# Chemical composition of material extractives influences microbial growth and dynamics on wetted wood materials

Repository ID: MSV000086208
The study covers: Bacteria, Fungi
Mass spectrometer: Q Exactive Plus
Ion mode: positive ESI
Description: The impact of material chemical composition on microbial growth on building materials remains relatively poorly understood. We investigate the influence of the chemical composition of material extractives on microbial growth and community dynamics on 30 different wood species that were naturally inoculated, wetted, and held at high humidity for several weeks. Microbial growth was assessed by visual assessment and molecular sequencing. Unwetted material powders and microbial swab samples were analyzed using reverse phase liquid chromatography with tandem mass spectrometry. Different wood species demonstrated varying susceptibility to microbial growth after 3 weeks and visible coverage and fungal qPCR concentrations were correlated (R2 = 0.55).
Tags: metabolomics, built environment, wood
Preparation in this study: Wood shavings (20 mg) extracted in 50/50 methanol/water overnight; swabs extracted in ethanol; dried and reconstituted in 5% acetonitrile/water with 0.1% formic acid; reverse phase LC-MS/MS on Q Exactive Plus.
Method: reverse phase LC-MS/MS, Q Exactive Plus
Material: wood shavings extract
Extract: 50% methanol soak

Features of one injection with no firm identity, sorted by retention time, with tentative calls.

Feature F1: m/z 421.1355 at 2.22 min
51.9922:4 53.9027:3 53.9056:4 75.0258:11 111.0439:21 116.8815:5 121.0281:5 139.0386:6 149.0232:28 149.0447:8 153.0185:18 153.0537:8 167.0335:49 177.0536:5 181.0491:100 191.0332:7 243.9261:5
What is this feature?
Likely formula C17H24O12 ([M+H]+, ion C17H25O12+). Confidence 0.72.
Candidates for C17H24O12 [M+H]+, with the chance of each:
0.05 COC(=O)C1=COC(OC2OC(CO)C(O)C(O)C2O)C(=CCO)C1C(=O)OC
0.05 COC(=O)C1=COC(OC2OC(CO)C(O)C(O)C2O)C(C2CO2)C1CC(=O)O
0.90 not listed
Peak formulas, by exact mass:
191.0332 C10H7O4+
181.0491 C9H9O4+
177.0536 C10H9O3+
167.0335 C8H7O4+
153.0537 C8H9O3+
153.0185 C7H5O4+
149.0447 C5H9O5+
149.0232 C8H5O3+
139.0386 C7H7O3+
121.0281 C7H5O2+
111.0439 C6H7O2+

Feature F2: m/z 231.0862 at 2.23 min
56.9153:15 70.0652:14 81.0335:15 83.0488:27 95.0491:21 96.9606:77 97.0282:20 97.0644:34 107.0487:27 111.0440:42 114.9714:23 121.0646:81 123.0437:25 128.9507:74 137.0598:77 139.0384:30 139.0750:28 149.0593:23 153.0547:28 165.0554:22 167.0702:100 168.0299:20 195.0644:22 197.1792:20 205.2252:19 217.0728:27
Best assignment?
Precursor loses 2 H2O to 195.0644, CH2O2 + H2O to 167.0702. Fragments with one fitting formula: 167.0702 C9H11O3+, 153.0547 C8H9O3+, 139.0384 C7H7O3+, 137.0598 C8H9O2+, 123.0437 C7H7O2+, 121.0646 C8H9O+, 111.0440 C6H7O2+, 107.0487 C7H7O+, 97.0644 C6H9O+, 97.0282 C5H5O2+, 95.0491 C6H7O+, 83.0488 C5H7O+, 81.0335 C5H5O+, 70.0652 C4H8N+.

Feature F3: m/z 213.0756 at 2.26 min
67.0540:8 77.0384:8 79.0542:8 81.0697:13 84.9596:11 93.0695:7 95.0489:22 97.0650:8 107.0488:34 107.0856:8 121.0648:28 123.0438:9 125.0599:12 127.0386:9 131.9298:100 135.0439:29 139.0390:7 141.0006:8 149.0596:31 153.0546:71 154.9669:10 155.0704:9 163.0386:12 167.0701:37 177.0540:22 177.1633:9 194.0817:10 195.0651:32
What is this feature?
Likely formula C10H12O5 ([M+H]+, ion C10H13O5+). Confidence 0.92.
Peak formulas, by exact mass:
195.0651 C10H11O4+ loss of H2O
177.0540 C10H9O3+ loss of 2 H2O
167.0701 C9H11O3+ loss of CH2O2
163.0386 C9H7O3+ loss of CH6O2
155.0704 C8H11O3+ loss of C2H2O2
153.0546 C8H9O3+ loss of C2H4O2
149.0596 C9H9O2+ loss of CH2O2 + H2O
139.0390 C7H7O3+ loss of C3H6O2
135.0439 C8H7O2+ loss of C2H6O3
127.0386 C6H7O3+ loss of C4H6O2
125.0599 C7H9O2+ loss of C3H4O3
123.0438 C7H7O2+ loss of C3H6O3
121.0648 C8H9O+ loss of C2H4O4
107.0856 C8H11+ loss of C2H2O5
107.0488 C7H7O+ loss of C3H6O4
97.0650 C6H9O+ loss of C4H4O4
95.0489 C6H7O+ loss of C4H6O4
93.0695 C7H9+ loss of C3H4O5
81.0697 C6H9+ loss of C4H4O5
79.0542 C6H7+ loss of C4H6O5
77.0384 C6H5+ loss of C4H8O5
67.0540 C5H7+ loss of C5H6O5

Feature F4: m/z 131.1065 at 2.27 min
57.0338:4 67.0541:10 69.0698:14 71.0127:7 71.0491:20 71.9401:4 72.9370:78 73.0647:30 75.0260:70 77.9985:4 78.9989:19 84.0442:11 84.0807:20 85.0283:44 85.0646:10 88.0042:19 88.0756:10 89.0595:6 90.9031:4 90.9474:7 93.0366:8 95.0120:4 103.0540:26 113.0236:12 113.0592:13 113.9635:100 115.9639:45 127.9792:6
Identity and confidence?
Fragments with one fitting formula: 89.0595 C4H9O2+, 88.0756 C4H10NO+, 85.0646 C5H9O+, 84.0807 C5H10N+, 73.0647 C4H9O+, 71.0491 C4H7O+, 69.0698 C5H9+.

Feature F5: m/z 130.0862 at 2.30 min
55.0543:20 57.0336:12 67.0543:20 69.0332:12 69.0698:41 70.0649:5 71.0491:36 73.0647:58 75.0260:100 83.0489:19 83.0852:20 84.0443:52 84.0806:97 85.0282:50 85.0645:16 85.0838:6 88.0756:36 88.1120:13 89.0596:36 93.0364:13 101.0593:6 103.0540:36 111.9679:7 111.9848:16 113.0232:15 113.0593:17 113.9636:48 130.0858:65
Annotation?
Ion formula C6H12NO2+; adduct and structure open. Confidence 1.00.
Peak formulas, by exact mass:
130.0858 C6H12NO2+ (precursor)
113.0593 C6H9O2+ loss of NH3
101.0593 C5H9O2+ loss of CH3N
89.0596 C4H9O2+ loss of C2H3N
88.0756 C4H10NO+ loss of C2H2O
85.0645 C5H9O+ loss of CH3NO
85.0282 C4H5O2+ loss of C2H7N
84.0806 C5H10N+ loss of CH2O2
84.0443 C4H6NO+ loss of C2H6O
83.0489 C5H7O+ loss of CH5NO
73.0647 C4H9O+ loss of C2H3NO
71.0491 C4H7O+ loss of C2H5NO
70.0649 C4H8N+ loss of C2H4O2
69.0698 C5H9+ loss of CH3NO2
69.0332 C4H5O+ loss of C2H7NO
67.0543 C5H7+ loss of CH5NO2
57.0336 C3H5O+ loss of C3H7NO
55.0543 C4H7+ loss of C2H5NO2

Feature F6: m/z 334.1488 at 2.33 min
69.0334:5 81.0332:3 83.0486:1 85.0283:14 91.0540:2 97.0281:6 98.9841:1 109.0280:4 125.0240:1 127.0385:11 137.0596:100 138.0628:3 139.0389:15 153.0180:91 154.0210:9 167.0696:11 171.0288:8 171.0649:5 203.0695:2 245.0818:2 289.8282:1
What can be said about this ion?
[M+NH4]+ of C14H20O8; a weak lead is Hydroxytyrosol 1-O-glucoside, OCC1OC(OCCc2ccc(O)c(O)c2)C(O)C(O)C1O or something close to it. Confidence 0.50.
Peak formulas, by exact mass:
171.0649 C8H11O4+ loss of C6H13NO4
171.0288 C7H7O5+ loss of C7H17NO3
167.0696 C9H11O3+ loss of C5H13NO5
153.0180 C7H5O4+ loss of C7H19NO4
139.0389 C7H7O3+ loss of C7H17NO5
137.0596 C8H9O2+ loss of C6H15NO6
127.0385 C6H7O3+
109.0280 C6H5O2+
97.0281 C5H5O2+
85.0283 C4H5O2+
69.0334 C4H5O+

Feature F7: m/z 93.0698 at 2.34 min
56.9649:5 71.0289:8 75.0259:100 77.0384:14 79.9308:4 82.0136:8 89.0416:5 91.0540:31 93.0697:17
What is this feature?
Ion formula C7H9+; adduct and structure open. Some main peaks are unassigned, so the spectrum may be mixed.

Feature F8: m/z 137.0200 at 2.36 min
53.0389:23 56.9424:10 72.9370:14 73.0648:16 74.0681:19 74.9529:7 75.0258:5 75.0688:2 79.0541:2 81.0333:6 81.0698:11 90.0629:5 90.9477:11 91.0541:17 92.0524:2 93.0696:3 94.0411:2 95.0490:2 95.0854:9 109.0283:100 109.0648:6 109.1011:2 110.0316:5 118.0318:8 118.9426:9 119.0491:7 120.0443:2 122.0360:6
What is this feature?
Fragments with one fitting formula: 81.0333 C5H5O+, 53.0389 C4H5+.

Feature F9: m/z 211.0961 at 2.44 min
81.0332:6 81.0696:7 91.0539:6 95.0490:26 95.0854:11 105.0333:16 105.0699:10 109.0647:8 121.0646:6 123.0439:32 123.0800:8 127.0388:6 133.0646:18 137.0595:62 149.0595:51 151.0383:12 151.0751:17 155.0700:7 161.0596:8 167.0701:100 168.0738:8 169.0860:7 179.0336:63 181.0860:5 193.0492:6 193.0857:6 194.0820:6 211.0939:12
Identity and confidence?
Ion formula C11H15O4+; adduct and structure open. This scan alone may not settle the call. Confidence 0.98.
Peak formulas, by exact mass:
211.0939 C11H15O4+ (precursor)
193.0857 C11H13O3+ loss of H2O
181.0860 C10H13O3+ loss of CH2O
169.0860 C9H13O3+ loss of C2H2O
167.0701 C9H11O3+ loss of C2H4O
161.0596 C10H9O2+ loss of CH6O2
155.0700 C8H11O3+ loss of C3H4O
151.0751 C9H11O2+ loss of C2H4O2
151.0383 C8H7O3+ loss of C3H8O
149.0595 C9H9O2+ loss of C2H6O2
137.0595 C8H9O2+ loss of C3H6O2
133.0646 C9H9O+ loss of C2H6O3
127.0388 C6H7O3+ loss of C5H8O
123.0800 C8H11O+ loss of C3H4O3
123.0439 C7H7O2+ loss of C4H8O2
121.0646 C8H9O+ loss of C3H6O3
109.0647 C7H9O+ loss of C4H6O3
105.0699 C8H9+ loss of C3H6O4
105.0333 C7H5O+ loss of C4H10O3
95.0854 C7H11+ loss of C4H4O4
95.0490 C6H7O+ loss of C5H8O3
91.0539 C7H7+ loss of C4H8O4
81.0696 C6H9+ loss of C5H6O4
81.0332 C5H5O+ loss of C6H10O3

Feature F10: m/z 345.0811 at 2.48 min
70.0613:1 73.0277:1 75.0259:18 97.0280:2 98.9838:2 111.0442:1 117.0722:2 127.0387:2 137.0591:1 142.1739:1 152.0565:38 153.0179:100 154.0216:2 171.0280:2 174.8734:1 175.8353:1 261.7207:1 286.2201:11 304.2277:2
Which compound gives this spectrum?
[M+H]+ of C14H16O10; probably Theogallin, O=C(OC1CC(O)(C(=O)O)CC(O)C1O)c1cc(O)c(O)c(O)c1 or a near isomer. Confidence 0.87.
Candidates, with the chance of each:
0.45 Theogallin, O=C(OC1CC(O)(C(=O)O)CC(O)C1O)c1cc(O)c(O)c(O)c1 as [M+H]+
0.08 O=C(OC1(C(=O)O)CC(O)C(O)C(O)C1)c1cc(O)c(O)c(O)c1 as [M+H]+
0.04 4-O-Galloylquinic acid, O=C(OC1C(O)CC(O)(C(=O)O)CC1O)c1cc(O)c(O)c(O)c1 as [M+H]+
0.04 O=C(OCC1OC(O)(CO)C(O)C(O)C1O)c1cc(O)c(O)c(O)c1 as [M+H-H2O]+
0.03 galloylquinic acid, O=C(c1cc(O)c(O)c(O)c1)C1C(O)C(O)C(O)CC1(O)C(=O)O as [M+H]+
0.36 not listed
Peak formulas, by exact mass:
153.0179 C7H5O4+ loss of C7H12O6

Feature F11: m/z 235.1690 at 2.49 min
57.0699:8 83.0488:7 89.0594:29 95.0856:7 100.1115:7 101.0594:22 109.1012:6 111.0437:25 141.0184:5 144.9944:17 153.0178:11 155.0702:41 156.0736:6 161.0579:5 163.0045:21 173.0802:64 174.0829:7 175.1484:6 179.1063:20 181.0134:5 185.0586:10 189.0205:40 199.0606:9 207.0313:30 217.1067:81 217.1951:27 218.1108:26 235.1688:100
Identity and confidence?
Best ion formula, uncertain: C15H23O2+. Some main peaks are unassigned, so the spectrum may be mixed.

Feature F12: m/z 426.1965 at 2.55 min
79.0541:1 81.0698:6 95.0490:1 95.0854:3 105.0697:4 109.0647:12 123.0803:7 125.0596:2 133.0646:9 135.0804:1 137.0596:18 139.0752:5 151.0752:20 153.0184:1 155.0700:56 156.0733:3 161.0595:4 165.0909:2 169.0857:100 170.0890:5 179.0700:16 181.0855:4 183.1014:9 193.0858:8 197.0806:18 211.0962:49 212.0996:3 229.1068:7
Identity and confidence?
Likely formula C17H28O11 ([M+NH4]+, ion C17H32NO11+). Confidence 0.90.
Peak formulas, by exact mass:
229.1068 C11H17O5+ loss of C6H15NO6
211.0962 C11H15O4+
197.0806 C10H13O4+
193.0858 C11H13O3+
183.1014 C10H15O3+
179.0700 C10H11O3+
169.0857 C9H13O3+
155.0700 C8H11O3+
151.0752 C9H11O2+
139.0752 C8H11O2+
137.0596 C8H9O2+
133.0646 C9H9O+
123.0803 C8H11O+
109.0647 C7H9O+
81.0698 C6H9+

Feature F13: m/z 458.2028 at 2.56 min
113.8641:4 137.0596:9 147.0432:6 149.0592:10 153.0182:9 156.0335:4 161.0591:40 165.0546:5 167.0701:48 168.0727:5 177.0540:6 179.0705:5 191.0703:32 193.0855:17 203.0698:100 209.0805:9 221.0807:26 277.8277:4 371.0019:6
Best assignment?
Candidate ion formulas, none certain: C21H32NO10+ (85% of fragment height).

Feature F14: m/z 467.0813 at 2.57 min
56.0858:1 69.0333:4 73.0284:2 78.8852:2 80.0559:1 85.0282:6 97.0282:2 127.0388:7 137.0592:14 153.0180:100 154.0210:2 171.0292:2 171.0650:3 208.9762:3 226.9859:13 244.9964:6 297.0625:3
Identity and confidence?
[M+H-H2O]+ of C20H20O14; a weak lead is O=C(OCC1OC(OC(=O)c2cc(O)c(O)c(O)c2)C(O)C(O)C1O)c1cc(O)c(O)c(O)c1 or something close to it. Likely class: Benzene and substituted derivatives. Confidence 0.54.
Candidates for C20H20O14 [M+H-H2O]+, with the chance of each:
0.10 Hamamelitannin, O=C(OCC1OC(O)C(O)(COC(=O)c2cc(O)c(O)c(O)c2)C1O)c1cc(O)c(O)c(O)c1
0.09 O=C(OCC1OC(O)C(OC(=O)c2cc(O)c(O)c(O)c2)C(O)C1O)c1cc(O)c(O)c(O)c1
0.08 O=C(OCC1OC(OC(=O)c2cc(O)c(O)c(O)c2)C(O)C(O)C1O)c1cc(O)c(O)c(O)c1
0.06 O=CC(O)C(O)C(OC(=O)c1cc(O)c(O)c(O)c1)C(O)COC(=O)c1cc(O)c(O)c(O)c1
0.04 O=C(OCC1OC(O)C(O)C(OC(=O)c2cc(O)c(O)c(O)c2)C1O)c1cc(O)c(O)c(O)c1
0.63 not listed
Peak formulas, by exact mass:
153.0180 C7H5O4+
137.0592 C8H9O2+
127.0388 C6H7O3+
85.0282 C4H5O2+

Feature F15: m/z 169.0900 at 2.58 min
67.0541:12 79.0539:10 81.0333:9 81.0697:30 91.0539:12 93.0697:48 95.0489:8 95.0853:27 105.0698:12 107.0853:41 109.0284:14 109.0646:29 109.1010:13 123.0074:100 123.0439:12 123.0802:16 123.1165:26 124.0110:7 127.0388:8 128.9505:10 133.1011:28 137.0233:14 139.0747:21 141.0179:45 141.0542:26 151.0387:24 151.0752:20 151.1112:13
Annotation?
Fragments with one fitting formula: 123.1165 C9H15+, 109.1010 C8H13+, 107.0853 C8H11+, 95.0853 C7H11+, 93.0697 C7H9+.

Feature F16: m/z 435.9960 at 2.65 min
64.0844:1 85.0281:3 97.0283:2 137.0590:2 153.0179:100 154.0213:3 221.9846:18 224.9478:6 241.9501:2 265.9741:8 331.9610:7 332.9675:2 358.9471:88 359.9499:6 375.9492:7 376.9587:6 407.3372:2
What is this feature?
Reads as inorganic or metal-containing ion. Confidence 0.80.

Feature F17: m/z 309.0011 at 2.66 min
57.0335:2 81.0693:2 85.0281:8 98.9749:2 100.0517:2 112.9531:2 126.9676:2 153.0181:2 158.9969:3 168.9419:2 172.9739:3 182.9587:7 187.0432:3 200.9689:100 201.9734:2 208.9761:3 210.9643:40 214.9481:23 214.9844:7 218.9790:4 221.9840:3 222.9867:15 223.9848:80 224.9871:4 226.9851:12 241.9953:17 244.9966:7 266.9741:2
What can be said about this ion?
Reads as inorganic or metal-containing ion. Confidence 0.80.

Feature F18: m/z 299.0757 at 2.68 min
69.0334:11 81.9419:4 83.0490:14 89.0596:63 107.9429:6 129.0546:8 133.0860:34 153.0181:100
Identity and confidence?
Best ion formula, uncertain: C13H15O8+. Confidence 0.78.
Peak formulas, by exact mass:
153.0181 C7H5O4+ loss of C6H10O4
129.0546 C6H9O3+ loss of C7H6O5
89.0596 C4H9O2+
83.0490 C5H7O+
69.0334 C4H5O+

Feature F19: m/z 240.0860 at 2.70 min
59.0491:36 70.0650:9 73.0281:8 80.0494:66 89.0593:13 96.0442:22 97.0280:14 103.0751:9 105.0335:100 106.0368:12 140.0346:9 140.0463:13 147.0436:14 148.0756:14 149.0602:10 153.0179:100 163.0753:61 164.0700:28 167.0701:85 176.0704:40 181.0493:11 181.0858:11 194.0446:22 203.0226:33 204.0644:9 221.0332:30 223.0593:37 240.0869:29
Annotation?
Reads as calcium adduct ion (CaC5H18N3O5+). Confidence 0.53.
